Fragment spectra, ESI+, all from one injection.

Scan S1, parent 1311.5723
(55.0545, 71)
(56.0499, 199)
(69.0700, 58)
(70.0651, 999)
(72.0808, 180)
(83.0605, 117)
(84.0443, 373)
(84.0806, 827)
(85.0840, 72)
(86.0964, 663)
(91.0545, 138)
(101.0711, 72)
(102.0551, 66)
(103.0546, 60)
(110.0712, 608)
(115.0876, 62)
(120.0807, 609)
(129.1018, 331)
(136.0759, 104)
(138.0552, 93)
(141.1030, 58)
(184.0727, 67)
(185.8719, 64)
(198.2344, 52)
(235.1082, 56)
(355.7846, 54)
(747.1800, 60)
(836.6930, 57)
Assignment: By mass alone: 86.0964 C5H12N+, 84.0806 C5H10N+, 70.0651 C4H8N+. Often a marker: 84.0806 (lysine or pipecolate immonium), 70.0651 (proline immonium); isomers are possible. Retention 323 s.

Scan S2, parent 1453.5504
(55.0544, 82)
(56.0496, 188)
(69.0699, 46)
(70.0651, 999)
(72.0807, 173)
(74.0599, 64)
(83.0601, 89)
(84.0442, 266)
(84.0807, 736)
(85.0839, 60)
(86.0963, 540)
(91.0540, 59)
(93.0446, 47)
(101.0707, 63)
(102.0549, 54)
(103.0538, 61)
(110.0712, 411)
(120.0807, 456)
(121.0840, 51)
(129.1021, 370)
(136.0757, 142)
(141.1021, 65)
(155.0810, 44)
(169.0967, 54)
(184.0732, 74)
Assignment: By mass alone: 86.0963 C5H12N+, 84.0807 C5H10N+, 70.0651 C4H8N+. Often a marker: 84.0807 (lysine or pipecolate immonium), 70.0651 (proline immonium); isomers are possible. Retention 324 s.

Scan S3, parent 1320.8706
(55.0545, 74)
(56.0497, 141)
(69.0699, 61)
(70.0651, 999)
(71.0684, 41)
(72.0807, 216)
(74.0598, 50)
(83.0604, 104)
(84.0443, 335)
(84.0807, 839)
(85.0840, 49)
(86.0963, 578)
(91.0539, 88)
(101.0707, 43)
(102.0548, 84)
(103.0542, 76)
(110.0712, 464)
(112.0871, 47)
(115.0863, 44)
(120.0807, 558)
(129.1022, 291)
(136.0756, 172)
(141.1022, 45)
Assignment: By mass alone: 86.0963 C5H12N+, 84.0807 C5H10N+, 70.0651 C4H8N+. Often a marker: 86.0963 (leucine or isoleucine immonium), 84.0807 (lysine or pipecolate immonium), 70.0651 (proline immonium); isomers are possible. Retention 324 s.

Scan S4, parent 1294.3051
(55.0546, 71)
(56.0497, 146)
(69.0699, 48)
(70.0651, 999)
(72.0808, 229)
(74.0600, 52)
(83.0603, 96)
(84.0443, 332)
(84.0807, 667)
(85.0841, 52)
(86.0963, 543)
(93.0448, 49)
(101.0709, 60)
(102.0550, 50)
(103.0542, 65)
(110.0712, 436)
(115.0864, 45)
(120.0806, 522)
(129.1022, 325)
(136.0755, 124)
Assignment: By mass alone: 86.0963 C5H12N+, 84.0807 C5H10N+, 70.0651 C4H8N+. Often a marker: 86.0963 (leucine or isoleucine immonium), 84.0807 (lysine or pipecolate immonium), 70.0651 (proline immonium); isomers are possible. Retention 324 s.

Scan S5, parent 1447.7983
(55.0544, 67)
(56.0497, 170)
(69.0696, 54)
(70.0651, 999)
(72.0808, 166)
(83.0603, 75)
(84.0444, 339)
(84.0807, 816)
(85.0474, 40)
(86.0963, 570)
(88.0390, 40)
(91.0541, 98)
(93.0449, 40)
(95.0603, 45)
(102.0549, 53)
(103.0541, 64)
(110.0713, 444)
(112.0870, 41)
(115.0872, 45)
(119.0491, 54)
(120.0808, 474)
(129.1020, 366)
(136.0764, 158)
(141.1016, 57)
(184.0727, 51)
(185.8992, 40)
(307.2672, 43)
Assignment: By mass alone: 86.0963 C5H12N+, 84.0807 C5H10N+, 70.0651 C4H8N+. Often a marker: 84.0807 (lysine or pipecolate immonium), 70.0651 (proline immonium); isomers are possible. Retention 325 s.

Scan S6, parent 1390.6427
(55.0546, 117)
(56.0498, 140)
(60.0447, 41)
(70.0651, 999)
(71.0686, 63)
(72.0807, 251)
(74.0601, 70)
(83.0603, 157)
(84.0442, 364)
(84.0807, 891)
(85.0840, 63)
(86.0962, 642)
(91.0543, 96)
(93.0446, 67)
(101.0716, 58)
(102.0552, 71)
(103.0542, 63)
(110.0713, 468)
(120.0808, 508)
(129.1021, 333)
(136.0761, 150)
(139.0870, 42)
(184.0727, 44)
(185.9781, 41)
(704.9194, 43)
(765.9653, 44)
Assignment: By mass alone: 86.0962 C5H12N+, 84.0807 C5H10N+, 70.0651 C4H8N+. Often a marker: 84.0807 (lysine or pipecolate immonium), 70.0651 (proline immonium); isomers are possible. Retention 326 s.

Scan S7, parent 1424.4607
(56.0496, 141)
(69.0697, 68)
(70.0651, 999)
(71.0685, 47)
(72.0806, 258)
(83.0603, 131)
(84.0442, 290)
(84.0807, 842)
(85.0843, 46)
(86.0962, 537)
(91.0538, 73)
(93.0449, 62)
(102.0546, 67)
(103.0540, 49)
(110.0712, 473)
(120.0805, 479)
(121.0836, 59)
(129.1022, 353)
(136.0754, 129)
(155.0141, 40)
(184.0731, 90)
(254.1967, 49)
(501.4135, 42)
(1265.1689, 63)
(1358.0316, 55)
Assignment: By mass alone: 86.0962 C5H12N+, 84.0807 C5H10N+, 70.0651 C4H8N+. Often a marker: 84.0807 (lysine or pipecolate immonium), 70.0651 (proline immonium); isomers are possible. Retention 326 s.

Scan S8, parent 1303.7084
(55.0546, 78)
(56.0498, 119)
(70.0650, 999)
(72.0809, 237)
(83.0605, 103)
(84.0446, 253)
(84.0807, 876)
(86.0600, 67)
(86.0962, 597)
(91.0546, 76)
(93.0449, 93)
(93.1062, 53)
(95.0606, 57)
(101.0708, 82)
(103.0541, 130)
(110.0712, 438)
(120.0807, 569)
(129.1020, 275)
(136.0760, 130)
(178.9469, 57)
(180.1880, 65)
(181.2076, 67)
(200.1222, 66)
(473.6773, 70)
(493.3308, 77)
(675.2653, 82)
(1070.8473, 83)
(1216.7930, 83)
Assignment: By mass alone: 86.0962 C5H12N+, 84.0807 C5H10N+, 70.0650 C4H8N+. Often a marker: 86.0962 (leucine or isoleucine immonium), 84.0807 (lysine or pipecolate immonium), 70.0650 (proline immonium); isomers are possible. Retention 326 s.

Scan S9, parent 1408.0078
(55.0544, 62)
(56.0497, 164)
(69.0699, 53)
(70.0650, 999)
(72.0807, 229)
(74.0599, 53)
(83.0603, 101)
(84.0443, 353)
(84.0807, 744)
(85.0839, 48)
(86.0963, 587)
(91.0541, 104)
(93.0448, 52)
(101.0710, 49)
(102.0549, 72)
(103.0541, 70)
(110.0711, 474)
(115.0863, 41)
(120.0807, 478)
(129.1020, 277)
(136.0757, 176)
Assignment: By mass alone: 86.0963 C5H12N+, 84.0807 C5H10N+, 70.0650 C4H8N+. Often a marker: 84.0807 (lysine or pipecolate immonium), 70.0650 (proline immonium); isomers are possible. Retention 327 s.

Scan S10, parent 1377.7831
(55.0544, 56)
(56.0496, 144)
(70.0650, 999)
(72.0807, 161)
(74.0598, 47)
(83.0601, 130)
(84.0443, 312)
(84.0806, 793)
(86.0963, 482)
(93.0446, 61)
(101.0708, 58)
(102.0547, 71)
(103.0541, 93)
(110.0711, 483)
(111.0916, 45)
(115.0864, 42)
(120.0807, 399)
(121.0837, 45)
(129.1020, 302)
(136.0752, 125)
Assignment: By mass alone: 110.0711 C5H8N3+, 84.0806 C5H10N+, 70.0650 C4H8N+. Often a marker: 110.0711 (histidine immonium), 84.0806 (lysine or pipecolate immonium), 70.0650 (proline immonium); isomers are possible. Retention 327 s.

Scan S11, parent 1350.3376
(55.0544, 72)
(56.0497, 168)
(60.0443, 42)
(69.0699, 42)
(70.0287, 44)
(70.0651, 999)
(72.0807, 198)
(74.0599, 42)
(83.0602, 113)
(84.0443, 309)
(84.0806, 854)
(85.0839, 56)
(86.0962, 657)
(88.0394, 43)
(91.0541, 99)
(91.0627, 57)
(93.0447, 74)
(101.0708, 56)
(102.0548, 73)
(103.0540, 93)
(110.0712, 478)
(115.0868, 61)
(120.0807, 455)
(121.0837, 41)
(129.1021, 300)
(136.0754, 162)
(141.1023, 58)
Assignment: By mass alone: 86.0962 C5H12N+, 84.0806 C5H10N+, 70.0651 C4H8N+. Often a marker: 86.0962 (leucine or isoleucine immonium), 84.0806 (lysine or pipecolate immonium), 70.0651 (proline immonium); isomers are possible. Retention 328 s.

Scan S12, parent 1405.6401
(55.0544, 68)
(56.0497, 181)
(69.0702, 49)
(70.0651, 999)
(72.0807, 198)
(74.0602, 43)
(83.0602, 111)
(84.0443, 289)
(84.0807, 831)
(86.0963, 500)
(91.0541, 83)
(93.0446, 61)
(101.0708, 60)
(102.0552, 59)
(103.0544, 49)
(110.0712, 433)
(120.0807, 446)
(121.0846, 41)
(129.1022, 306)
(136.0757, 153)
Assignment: By mass alone: 86.0963 C5H12N+, 84.0807 C5H10N+, 70.0651 C4H8N+. Often a marker: 86.0963 (leucine or isoleucine immonium), 84.0807 (lysine or pipecolate immonium), 70.0651 (proline immonium); isomers are possible. Retention 328 s.

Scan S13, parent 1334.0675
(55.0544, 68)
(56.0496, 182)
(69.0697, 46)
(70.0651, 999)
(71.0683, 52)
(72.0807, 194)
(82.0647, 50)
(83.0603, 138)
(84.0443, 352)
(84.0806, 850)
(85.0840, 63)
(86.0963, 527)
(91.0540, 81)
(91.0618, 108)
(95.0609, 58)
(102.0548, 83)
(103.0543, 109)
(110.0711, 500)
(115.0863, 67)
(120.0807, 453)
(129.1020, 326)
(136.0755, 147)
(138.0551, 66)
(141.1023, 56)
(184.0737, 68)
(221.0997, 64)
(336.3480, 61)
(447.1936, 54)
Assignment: By mass alone: 86.0963 C5H12N+, 84.0806 C5H10N+, 70.0651 C4H8N+. Often a marker: 84.0806 (lysine or pipecolate immonium), 70.0651 (proline immonium); isomers are possible. Retention 329 s.

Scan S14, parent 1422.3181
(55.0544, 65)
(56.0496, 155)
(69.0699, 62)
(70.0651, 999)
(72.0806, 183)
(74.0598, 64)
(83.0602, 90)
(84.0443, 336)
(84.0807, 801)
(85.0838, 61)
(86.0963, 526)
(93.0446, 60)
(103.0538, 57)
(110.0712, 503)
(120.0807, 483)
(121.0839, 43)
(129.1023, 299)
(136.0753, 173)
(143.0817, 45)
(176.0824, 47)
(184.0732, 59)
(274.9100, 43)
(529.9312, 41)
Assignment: By mass alone: 86.0963 C5H12N+, 84.0807 C5H10N+, 70.0651 C4H8N+. Often a marker: 84.0807 (lysine or pipecolate immonium), 70.0651 (proline immonium); isomers are possible. Retention 329 s.

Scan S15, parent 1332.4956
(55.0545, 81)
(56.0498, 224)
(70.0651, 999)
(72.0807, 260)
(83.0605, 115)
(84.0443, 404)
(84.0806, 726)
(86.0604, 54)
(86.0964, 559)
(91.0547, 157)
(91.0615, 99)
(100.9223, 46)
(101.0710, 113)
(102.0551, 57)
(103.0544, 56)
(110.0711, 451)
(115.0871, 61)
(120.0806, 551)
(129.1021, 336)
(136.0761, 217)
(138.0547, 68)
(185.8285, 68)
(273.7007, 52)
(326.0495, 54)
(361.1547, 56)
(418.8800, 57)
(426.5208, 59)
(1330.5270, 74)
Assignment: By mass alone: 86.0964 C5H12N+, 84.0806 C5H10N+, 70.0651 C4H8N+. Often a marker: 86.0964 (leucine or isoleucine immonium), 84.0806 (lysine or pipecolate immonium), 70.0651 (proline immonium); isomers are possible. Retention 329 s.

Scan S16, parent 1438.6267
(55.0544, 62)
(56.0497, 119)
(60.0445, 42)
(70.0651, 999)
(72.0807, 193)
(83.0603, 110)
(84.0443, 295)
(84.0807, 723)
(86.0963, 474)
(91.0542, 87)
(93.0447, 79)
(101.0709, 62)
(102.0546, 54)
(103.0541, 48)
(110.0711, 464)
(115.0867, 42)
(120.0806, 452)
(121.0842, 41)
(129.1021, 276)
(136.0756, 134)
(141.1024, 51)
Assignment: By mass alone: 86.0963 C5H12N+, 84.0807 C5H10N+, 70.0651 C4H8N+. Often a marker: 86.0963 (leucine or isoleucine immonium), 84.0807 (lysine or pipecolate immonium), 70.0651 (proline immonium); isomers are possible. Retention 329 s.

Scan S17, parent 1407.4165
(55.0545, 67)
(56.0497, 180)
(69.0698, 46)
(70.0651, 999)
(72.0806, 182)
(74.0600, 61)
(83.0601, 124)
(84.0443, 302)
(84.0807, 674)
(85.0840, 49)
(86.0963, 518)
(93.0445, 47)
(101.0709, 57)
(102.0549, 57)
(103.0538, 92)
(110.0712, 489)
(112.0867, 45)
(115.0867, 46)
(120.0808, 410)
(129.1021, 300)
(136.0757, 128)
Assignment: By mass alone: 86.0963 C5H12N+, 84.0807 C5H10N+, 70.0651 C4H8N+. Often a marker: 84.0807 (lysine or pipecolate immonium), 70.0651 (proline immonium); isomers are possible. Retention 329 s.

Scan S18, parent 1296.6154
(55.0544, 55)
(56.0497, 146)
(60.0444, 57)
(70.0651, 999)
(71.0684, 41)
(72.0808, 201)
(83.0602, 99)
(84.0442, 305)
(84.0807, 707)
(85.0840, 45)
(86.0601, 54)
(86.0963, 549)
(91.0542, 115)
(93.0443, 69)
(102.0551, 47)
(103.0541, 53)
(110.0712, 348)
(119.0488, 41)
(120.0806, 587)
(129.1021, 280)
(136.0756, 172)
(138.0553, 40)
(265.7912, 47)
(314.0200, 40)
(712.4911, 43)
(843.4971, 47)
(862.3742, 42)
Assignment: By mass alone: 120.0806 C8H10N+, 84.0807 C5H10N+, 70.0651 C4H8N+. Often a marker: 120.0806 (phenylalanine immonium), 84.0807 (lysine or pipecolate immonium), 70.0651 (proline immonium); isomers are possible. Retention 330 s.

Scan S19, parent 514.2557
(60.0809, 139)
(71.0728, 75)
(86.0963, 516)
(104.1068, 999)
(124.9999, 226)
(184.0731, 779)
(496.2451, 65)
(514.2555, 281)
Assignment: Ranked ion formulas (unconfirmed): C25H41NO8P+ (score 0.86, explains 88%); C30H37NNaO5+ (score 0.09, explains 88%). The first would be C25H40NO8P as [M+H]+. Under C25H41NO8P+: fragment formulas: 124.9999 C2H6O4P+, 104.1068 C5H14NO+, 86.0963 C5H12N+, 60.0809 C3H10N+. Retention 330 s.

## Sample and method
Organism or sample type: Mus musculus
Acquired on: Q Exactive
Extract: 70% methanol
Material: blood serum
Data set: BAAT knockout mouse metabolome
Keywords: Mouse, bile acid, BAAT
